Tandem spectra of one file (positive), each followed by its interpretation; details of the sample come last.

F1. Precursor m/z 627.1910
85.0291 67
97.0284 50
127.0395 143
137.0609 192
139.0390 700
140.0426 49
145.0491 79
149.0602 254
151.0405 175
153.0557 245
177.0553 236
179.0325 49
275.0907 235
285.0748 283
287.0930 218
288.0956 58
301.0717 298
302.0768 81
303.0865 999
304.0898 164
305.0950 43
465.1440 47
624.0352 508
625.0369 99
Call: Fragments with one fitting formula: 139.0390 C7H7O3+, 127.0395 C6H7O3+, 85.0291 C4H5O2+. Eluted at 3.4 min.

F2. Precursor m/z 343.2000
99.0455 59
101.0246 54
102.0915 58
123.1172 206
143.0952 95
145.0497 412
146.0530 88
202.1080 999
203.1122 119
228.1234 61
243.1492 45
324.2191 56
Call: Fragments with one fitting formula: 123.1172 C9H15+, 102.0915 C5H12NO+. Eluted at 3.4 min.

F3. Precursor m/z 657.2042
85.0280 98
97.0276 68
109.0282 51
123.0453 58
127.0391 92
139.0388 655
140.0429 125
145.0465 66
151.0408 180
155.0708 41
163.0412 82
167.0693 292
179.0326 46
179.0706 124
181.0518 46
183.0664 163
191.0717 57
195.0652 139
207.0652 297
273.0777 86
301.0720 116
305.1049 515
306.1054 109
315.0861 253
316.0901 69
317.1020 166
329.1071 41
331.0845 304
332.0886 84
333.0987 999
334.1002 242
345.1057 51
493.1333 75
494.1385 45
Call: Likely formula C29H36O17 ([M+H]+, ion C29H37O17+). Estimated probability 0.77. Eluted at 3.4 min.
Ranked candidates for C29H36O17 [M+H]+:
  0.14 COc1cc(C2=C(OC3OC(CO)C(O)C(O)C3O)Cc3c(cc(O)cc3OC3OC(CO)C(O)C(O)C3O)O2)cc(OC)c1O
  0.04 COc1cc(C2Oc3cc(O)cc(O)c3C=C2OC2OC(CO)C(O)C(O)C2OC2OC(CO)C(O)C(O)C2O)cc(OC)c1O
  0.04 COc1cc(C2Oc3cc(O)cc(O)c3C=C2OC2OC(COC3OC(CO)C(O)C(O)C3O)C(O)C(O)C2O)cc(OC)c1O
  0.78 something else
Assigned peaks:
  333.0987 C17H17O7+
  317.1020 C17H17O6+
  315.0861 C17H15O6+
  301.0720 C16H13O6+
  207.0652 C11H11O4+
  195.0652 C10H11O4+
  191.0717 C11H11O3+
  183.0664 C9H11O4+
  179.0706 C10H11O3+
  155.0708 C8H11O3+
  139.0388 C7H7O3+
  127.0391 C6H7O3+
  123.0453 C7H7O2+
  109.0282 C6H5O2+
  85.0280 C4H5O2+

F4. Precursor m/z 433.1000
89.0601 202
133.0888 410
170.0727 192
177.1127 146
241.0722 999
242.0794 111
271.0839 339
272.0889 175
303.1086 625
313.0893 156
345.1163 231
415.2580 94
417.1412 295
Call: Fragments with one fitting formula: 89.0601 C4H9O2+. Tentative formulas, best first: C18H17N4O9+ 0.43. Eluted at 3.5 min.

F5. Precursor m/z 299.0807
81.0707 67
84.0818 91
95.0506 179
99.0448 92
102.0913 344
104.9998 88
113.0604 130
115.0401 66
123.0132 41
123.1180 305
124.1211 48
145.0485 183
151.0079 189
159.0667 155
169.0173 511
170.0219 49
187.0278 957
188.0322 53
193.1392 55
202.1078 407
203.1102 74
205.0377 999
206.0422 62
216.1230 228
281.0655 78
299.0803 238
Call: Fragments with one fitting formula: 159.0667 C8H7N4+, 113.0604 C6H9O2+, 102.0913 C5H12NO+, 99.0448 C5H7O2+. Eluted at 3.6 min.

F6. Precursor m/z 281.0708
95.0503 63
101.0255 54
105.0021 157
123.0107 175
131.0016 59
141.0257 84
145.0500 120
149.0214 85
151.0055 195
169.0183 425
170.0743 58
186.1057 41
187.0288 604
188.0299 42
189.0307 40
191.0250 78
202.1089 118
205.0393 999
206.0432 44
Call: Probably not a sample metabolite as such: calcium adduct ion, CaC12H17O5+. Estimated probability 0.72. Eluted at 3.6 min.

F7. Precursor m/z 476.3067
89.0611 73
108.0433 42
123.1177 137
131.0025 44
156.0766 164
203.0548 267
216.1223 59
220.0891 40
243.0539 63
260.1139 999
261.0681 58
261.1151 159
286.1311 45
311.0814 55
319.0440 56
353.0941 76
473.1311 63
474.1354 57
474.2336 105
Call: The ion is C20H46NO11+. A better scan would help confirm this. Estimated probability 0.90. Eluted at 3.6 min.
Assigned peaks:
  260.1139 C11H18NO6+
  203.0548 C8H11O6+
  123.1177 C9H15+

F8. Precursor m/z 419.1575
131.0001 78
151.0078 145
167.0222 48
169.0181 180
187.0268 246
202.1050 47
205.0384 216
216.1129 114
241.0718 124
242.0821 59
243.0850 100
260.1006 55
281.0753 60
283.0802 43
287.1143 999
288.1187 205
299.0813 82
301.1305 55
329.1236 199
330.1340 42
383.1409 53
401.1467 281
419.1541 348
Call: Precursor loses H2O to 401.1467, C5H8O4 to 287.1143. Eluted at 3.6 min.

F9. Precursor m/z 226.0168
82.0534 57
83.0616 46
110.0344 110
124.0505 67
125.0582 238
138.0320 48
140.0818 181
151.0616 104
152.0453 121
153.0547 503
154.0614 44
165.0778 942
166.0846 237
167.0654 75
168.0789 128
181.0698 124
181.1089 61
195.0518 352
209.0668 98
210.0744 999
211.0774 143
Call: Unknown. Eluted at 3.7 min.

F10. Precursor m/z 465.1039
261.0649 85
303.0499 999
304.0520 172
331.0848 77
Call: Tentatively Delphinidin 3-galactoside, OCC1OC(Oc2cc3c(O)cc(O)cc3[o+]c2-c2cc(O)c(O)c(O)c2)C(O)C(O)C1O or a related isomer (C21H21O12, [M]+). Class: Flavonoids. Estimated probability 0.52. Eluted at 3.8 min.
Ranked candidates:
  0.41 Delphinidin 3-galactoside, OCC1OC(Oc2cc3c(O)cc(O)cc3[o+]c2-c2cc(O)c(O)c(O)c2)C(O)C(O)C1O as [M]+
  0.08 Isoquercitroside, O=c1c(OC2OC(C(O)CO)C(O)C2O)c(-c2ccc(O)c(O)c2)oc2cc(O)cc(O)c12 as [M+H]+
  0.07 Delphinidin 3-galactoside, [O-]c1c(O)cc(-c2[o+]c3cc(O)cc(O)c3cc2OC2OC(CO)C(O)C(O)C2O)cc1O as [M+H]+
  0.05 Hyperoside, O=c1c(OC2OC(CO)C(O)C(O)C2O)c(-c2ccc(O)c(O)c2)oc2cc(O)cc(O)c12 as [M+H]+
  0.39 something else
Assigned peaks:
  303.0499 C15H11O7+ (C6H10O5 lost)

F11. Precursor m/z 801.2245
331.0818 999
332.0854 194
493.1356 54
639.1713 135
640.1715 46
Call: Tentatively COc1cc(-c2[o+]c3cc(O)cc(OC4OC(COC(=O)C=Cc5ccc(O)cc5)C(O)C(O)C4O)c3cc2OC2OC(CO)C(O)C(O)C2O)cc(OC)c1O or a related isomer (C38H41O19, [M]+). Class: Flavonoids. Estimated probability 0.50. Eluted at 3.9 min.
Ranked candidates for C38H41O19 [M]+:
  0.17 COc1cc(-c2[o+]c3cc(O)cc(OC4OC(CO)C(O)C(O)C4O)c3cc2OC2OC(COC(=O)C=Cc3ccc(O)cc3)C(O)C(O)C2O)cc(OC)c1O
  0.10 COc1cc(-c2[o+]c3cc(O)cc(OC4OC(COC(=O)C=Cc5ccc(O)cc5)C(O)C(O)C4O)c3cc2OC2OC(CO)C(O)C(O)C2O)cc(OC)c1O
  0.73 something else
Assigned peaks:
  639.1713 C32H31O14+ (C6H10O5 lost)
  493.1356 C23H25O12+
  331.0818 C17H15O7+

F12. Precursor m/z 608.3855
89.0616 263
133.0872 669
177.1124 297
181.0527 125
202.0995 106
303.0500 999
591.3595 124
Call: Tentative composition C26H58NO14+. Estimated probability 0.65. Eluted at 3.9 min.
Assigned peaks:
  591.3595 C26H55O14+ (NH3 lost)
  202.0995 C13H14O2+•
  181.0527 C12H7NO+•
  177.1124 C8H17O4+
  133.0872 C6H13O3+

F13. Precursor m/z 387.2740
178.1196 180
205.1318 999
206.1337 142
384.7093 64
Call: Tentative composition C20H36N4NaO2+. Estimated probability 0.78. Eluted at 4.1 min.
Assigned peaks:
  205.1318 C10H18N2NaO+ (C10H18N2O lost)

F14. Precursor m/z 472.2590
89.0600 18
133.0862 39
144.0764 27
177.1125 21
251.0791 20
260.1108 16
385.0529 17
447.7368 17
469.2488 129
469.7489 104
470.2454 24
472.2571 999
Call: Fragments with one fitting formula: 133.0862 C6H13O3+, 89.0600 C4H9O2+. Eluted at 4.3 min.

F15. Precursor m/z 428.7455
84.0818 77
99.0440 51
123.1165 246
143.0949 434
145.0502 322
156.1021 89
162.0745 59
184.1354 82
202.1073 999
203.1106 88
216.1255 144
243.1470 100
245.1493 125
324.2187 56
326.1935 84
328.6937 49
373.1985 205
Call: Fragments with one fitting formula: 156.1021 C8H14NO2+, 145.0502 C6H9O4+, 99.0440 C5H7O2+. Eluted at 4.4 min.

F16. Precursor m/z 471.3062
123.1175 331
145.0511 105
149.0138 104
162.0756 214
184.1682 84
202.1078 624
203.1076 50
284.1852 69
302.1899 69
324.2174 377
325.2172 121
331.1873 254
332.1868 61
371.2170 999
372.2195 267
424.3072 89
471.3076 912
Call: Tentative composition C24H43N2O7+. Estimated probability 0.78. Eluted at 5.1 min.
Assigned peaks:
  471.3076 C24H43N2O7+ precursor
  331.1873 C15H27N2O6+ (C9H16O lost)
  325.2172 C22H29O2+ (C2H14N2O5 lost)
  324.2174 C18H30NO4+ (C6H13NO3 lost)
  203.1076 C13H15O2+
  202.1078 C9H16NO4+
  162.0756 C6H12NO4+
  123.1175 C9H15+

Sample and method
Source given for the study: food metagenome
Mass spectrometer: maXis
Preparation in this study: Standard global foodomics ethanol extraction; C18 reversed-phase UHPLC; Bruker maXis Impact QTOF, positive polarity LC-MS/MS.
Run details: beverage category: soda; method: C18 RP-UHPLC, positive mode, Bruker maXis Impact; material: Monster Energy; extract: ethanol extraction
Data set: GFOP beverage
